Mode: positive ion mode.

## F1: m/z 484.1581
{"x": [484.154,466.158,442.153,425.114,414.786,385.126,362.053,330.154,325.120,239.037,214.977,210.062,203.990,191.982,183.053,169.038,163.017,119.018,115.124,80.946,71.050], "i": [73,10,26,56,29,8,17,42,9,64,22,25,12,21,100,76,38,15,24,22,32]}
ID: Small ions: 115.124 C6H15N2+. Candidate ion formulas, none certain: C21H27N5NaO5S+, score 0.11. Observed at 2.3 min.

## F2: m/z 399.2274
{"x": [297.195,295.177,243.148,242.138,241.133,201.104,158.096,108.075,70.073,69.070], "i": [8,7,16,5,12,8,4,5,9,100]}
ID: [M+H]+ of C23H30N2O4; best candidate, uncertain: Secofumigaclavine B, C=CC(C)(C)C(=O)Nc1cccc2c1C(=O)CC1C2C(OC(C)=O)C(C)CN1C. Observed at 2.3 min.
Structure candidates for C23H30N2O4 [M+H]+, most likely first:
Secofumigaclavine B, C=CC(C)(C)C(=O)Nc1cccc2c1C(=O)CC1C2C(OC(C)=O)C(C)CN1C: 0.62
something else: 0.38

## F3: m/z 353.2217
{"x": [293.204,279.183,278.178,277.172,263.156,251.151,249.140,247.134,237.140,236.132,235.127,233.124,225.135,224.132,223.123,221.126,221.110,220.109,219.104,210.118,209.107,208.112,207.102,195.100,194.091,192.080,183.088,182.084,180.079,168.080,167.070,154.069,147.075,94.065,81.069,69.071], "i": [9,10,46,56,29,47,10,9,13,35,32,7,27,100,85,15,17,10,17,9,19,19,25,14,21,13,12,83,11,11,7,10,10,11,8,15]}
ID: Tentative composition C22H29N2O2+. Observed at 2.3 min.

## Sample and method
The study covers: Scopulariopsis sp, Beauveria sp.
Mass spectrometer: 6545 Quadrupole Time-of-Flight
Material: fungal culture extract
Extract: ethyl acetate
Strain: CMB-F036
Study: FISH LIBRARY Lipodepsipeptides
Accession: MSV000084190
